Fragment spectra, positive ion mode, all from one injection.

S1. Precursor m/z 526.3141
421.272   11.6 <C21H42O6P+>; 354.301   7.2 <C21H40NO3+>; 342.310   9.0; 341.306   100.0 <C21H41O3+>; 184.073   5.4 <C5H15NO4P+>; 173.021   9.1 <C3H10O6P+>; 155.010   37.2 <C3H8O5P+>; 109.101   5.9 <C8H13+>; 106.050   36.0 <C3H8NO3+>; 98.984   11.9 <H4O4P+>; 97.101   6.1 <C7H13+>; 95.086   9.8 <C7H11+>; 89.060   6.5 <C4H9O2+>; 88.039   66.8 <C3H6NO2+>; 85.101   11.9 <C6H13+>; 83.086   5.7 <C6H11+>; 81.070   6.3 <C6H9+>; 71.086   14.0 <C5H11+>; 60.045   8.9 <C2H6NO+>; 57.070   17.4 <C4H9+>
Tentatively the lipid LPS 18:0 (C24H48NO9P, [M+H]+). Confidence 0.92. Observed at 459 s.

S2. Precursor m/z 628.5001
415.253   14.1 <C18H39O10+>; 177.112   21.3 <C8H17O4+>; 133.086   67.9 <C6H13O3+>; 89.060   100.0 <C4H9O2+>; 87.044   8.6 <C4H7O2+>
[M+NH4]+ of C32H66O10; a weak lead is CCCCCCCCCCCCCCOCCOCCOCCOCCOCCOCCOCCOCCOCCO or something close to it. Class: Organooxygen compounds. Confidence 0.66. Observed at 461 s.
Possible structures for C32H66O10 [M+NH4]+ (probability): CCCCCCCCCCCCCCOCCOCCOCCOCCOCCOCCOCCOCCOCCO: 66% | none of these: 34%

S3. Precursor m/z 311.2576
293.225   15.5; 279.232   62.4 <C18H31O2+>; 261.221   23.5 <C18H29O+>; 243.211   24.2 <C18H27+>; 189.006   14.1; 181.159   10.2 <C12H21O+>; 174.990   7.9; 173.133   9.7; 167.143   6.2 <C11H19O+>; 165.128   17.0 <C11H17O+>; 163.148   15.7 <C12H19+>; 163.112   12.4 <C11H15O+>; 161.133   7.4 <C12H17+>; 153.128   9.2 <C10H17O+>; 147.117   72.9 <C11H15+>; 145.101   7.7 <C11H13+>; 135.117   14.8 <C10H15+>; 131.086   9.4 <C10H11+>; 123.117   6.1 <C9H15+>; 121.101   14.2 <C9H13+>; 119.086   8.2 <C9H11+>; 109.102   17.7 <C8H13+>; 107.086   8.9 <C8H11+>; 105.070   9.7 <C8H9+>; 99.081   88.4 <C6H11O+>; 97.101   6.4 <C7H13+>; 97.065   7.8 <C6H9O+>; 95.086   28.8 <C7H11+>; 93.070   11.7 <C7H9+>; 91.055   8.5 <C7H7+>; 83.086   10.7 <C6H11+>; 81.070   37.1 <C6H9+>; 79.055   7.2 <C6H7+>; 71.086   100.0 <C5H11+>; 69.070   8.9 <C5H9+>; 67.055   19.9 <C5H7+>
Tentatively the lipid FA 18:2;O methyl ester (C19H34O3, [M+H]+). Confidence 0.64. Observed at 463 s.

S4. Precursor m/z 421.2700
183.042   100.0 <C5H12O5P+>; 155.011   82.8 <C3H8O5P+>; 98.984   25.5 <H4O4P+>; 57.070   3.6
Ion formula probably C21H42O6P+. Confidence 0.58. Observed at 453 s.

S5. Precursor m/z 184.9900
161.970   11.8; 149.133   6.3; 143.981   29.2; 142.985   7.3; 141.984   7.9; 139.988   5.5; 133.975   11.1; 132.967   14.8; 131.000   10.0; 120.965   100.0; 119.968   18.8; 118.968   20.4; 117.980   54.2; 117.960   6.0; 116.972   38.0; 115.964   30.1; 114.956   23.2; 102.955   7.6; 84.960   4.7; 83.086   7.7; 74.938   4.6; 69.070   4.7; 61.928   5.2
Reads as inorganic or metal-containing ion. Confidence 0.80. Observed at 459 s.

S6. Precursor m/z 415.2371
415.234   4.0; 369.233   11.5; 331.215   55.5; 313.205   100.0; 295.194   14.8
Mass differences fit CH2O2 to 369.233. Ranked ion formulas (unconfirmed): C19H35N4O4S+ 0.18. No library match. Observed at 457 s.

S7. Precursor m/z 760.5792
390.277   4.2; 219.791   4.2; 177.113   27.0 <C8H17O4+>; 133.086   74.4 <C6H13O3+>; 131.070   5.2 <C6H11O3+>; 96.888   5.0; 94.039   4.9; 89.060   100.0 <C4H9O2+>; 87.044   9.0 <C4H7O2+>
[M+NH4]+ of C38H78O13; a weak lead is CCCCCCCCCCCCCCOCCOCCOCCOCCOCCOCCOCCOCCOCCOCCOCCOCCO or something close to it. Class: Organooxygen compounds. Confidence 0.65. Observed at 455 s.
Possible structures for C38H78O13 [M+NH4]+ (probability): CCCCCCCCCCCCCCOCCOCCOCCOCCOCCOCCOCCOCCOCCOCCOCCOCCO: 65% | none of these: 35%

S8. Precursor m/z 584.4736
371.229   15.6 <C16H35O9+>; 327.201   3.5; 177.112   18.8 <C8H17O4+>; 133.086   66.2 <C6H13O3+>; 89.060   100.0 <C4H9O2+>; 87.044   4.0
[M+NH4]+ of C30H62O9; a weak lead is CCCCCCCCCCCCCCOCCOCCOCCOCCOCCOCCOCCOCCO or something close to it. Class: Organooxygen compounds. Confidence 0.60. Observed at 462 s.
Possible structures for C30H62O9 [M+NH4]+ (probability): CCCCCCCCCCCCCCOCCOCCOCCOCCOCCOCCOCCOCCO: 60% | none of these: 40%

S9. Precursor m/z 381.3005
289.253   82.3 <C20H33O+>; 271.242   28.0 <C20H31+>; 201.164   11.3 <C15H21+>; 191.180   14.9 <C14H23+>; 189.164   12.4 <C14H21+>; 187.148   6.0 <C14H19+>; 177.164   16.7 <C13H21+>; 175.148   10.1 <C13H19+>; 173.133   19.9 <C13H17+>; 165.164   6.4 <C12H21+>; 163.148   20.7 <C12H19+>; 159.117   20.3 <C12H15+>; 151.148   11.7 <C11H19+>; 149.133   14.4 <C11H17+>; 145.101   35.2 <C11H13+>; 135.117   36.9 <C10H15+>; 133.101   18.4 <C10H13+>; 131.086   34.8 <C10H11+>; 123.117   17.4 <C9H15+>; 121.101   45.1 <C9H13+>; 119.085   16.9 <C9H11+>; 117.070   12.0 <C9H9+>; 113.964   13.8; 109.101   42.4 <C8H13+>; 107.085   36.7 <C8H11+>; 105.070   20.2 <C8H9+>; 97.101   12.9 <C7H13+>; 95.086   94.0 <C7H11+>; 93.070   44.4 <C7H9+>; 91.054   17.4 <C7H7+>; 83.086   16.0 <C6H11+>; 81.070   100.0 <C6H9+>; 79.054   28.9 <C6H7+>; 69.070   12.4 <C5H9+>; 67.055   51.4 <C5H7+>; 57.070   19.2 <C4H9+>
Ion C23H41O4+, likely [M+H]+ of C23H40O4; structure open. Class: Glycerolipids. Confidence 0.97. Observed at 452 s.

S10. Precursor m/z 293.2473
293.249   11.0 <C19H33O2+ precursor>; 168.929   6.0; 163.113   6.5; 151.148   9.6 <C11H19+>; 137.132   7.9 <C10H17+>; 135.116   9.9 <C10H15+>; 131.086   7.9 <C10H11+>; 123.117   9.0 <C9H15+>; 121.101   12.9 <C9H13+>; 109.101   49.3 <C8H13+>; 107.085   7.5 <C8H11+>; 95.086   98.7 <C7H11+>; 93.069   6.3 <C7H9+>; 83.086   13.9 <C6H11+>; 81.070   100.0 <C6H9+>; 79.055   7.2 <C6H7+>; 69.070   6.9 <C5H9+>; 67.055   53.2 <C5H7+>
Tentatively the lipid FA 18:3 methyl ester (C19H32O2, [M+H]+). Confidence 0.54. Observed at 453 s.

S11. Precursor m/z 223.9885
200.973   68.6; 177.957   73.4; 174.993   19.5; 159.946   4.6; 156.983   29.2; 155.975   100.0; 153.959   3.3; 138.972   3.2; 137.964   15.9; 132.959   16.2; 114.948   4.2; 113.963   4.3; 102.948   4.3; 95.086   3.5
Reads as inorganic or metal-containing ion. Confidence 0.80. Observed at 452 s.

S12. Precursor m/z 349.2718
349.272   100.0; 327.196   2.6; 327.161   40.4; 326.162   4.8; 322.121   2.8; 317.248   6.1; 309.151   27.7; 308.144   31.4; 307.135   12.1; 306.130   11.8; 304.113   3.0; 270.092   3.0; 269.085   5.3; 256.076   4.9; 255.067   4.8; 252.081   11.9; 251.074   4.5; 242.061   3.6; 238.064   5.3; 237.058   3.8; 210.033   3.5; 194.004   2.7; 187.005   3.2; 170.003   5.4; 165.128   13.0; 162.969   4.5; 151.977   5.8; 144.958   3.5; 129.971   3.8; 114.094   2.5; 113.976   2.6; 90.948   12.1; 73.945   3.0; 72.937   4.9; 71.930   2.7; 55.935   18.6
Formula: undetermined. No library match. Observed at 461 s.

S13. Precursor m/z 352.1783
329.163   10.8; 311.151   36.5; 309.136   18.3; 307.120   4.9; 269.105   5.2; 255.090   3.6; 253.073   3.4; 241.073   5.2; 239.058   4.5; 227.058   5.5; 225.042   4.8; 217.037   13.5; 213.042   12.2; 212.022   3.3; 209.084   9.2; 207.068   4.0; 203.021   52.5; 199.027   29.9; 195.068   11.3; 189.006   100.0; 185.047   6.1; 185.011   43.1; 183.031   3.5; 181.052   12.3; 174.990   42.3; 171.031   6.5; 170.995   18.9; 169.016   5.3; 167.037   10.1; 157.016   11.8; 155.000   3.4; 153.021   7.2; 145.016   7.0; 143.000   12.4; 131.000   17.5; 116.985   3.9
Reads as metal adduct ion. Confidence 0.76. Observed at 460 s.

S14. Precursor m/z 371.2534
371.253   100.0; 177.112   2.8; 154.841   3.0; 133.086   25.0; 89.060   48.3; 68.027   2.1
Low-mass fragments fit 133.086 C6H13O3+, 89.060 C4H9O2+. Possible markers: 133.086 (polyethylene glycol unit), 89.060 (polyethylene glycol unit). Ranked ion formulas (unconfirmed): C19H35N2O5+ 0.47. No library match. Observed at 461 s.

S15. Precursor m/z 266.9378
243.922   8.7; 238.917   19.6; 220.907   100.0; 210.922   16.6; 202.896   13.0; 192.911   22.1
Reads as inorganic or metal-containing ion. Confidence 0.80. Observed at 454 s.

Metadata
Source: Mus musculus
Mass spectrometer: Q Exactive
Material: ileum
Extract: methanol-water (1:1)
Method: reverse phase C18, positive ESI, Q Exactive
Study: ABX 3D Mouse Plates 1-16
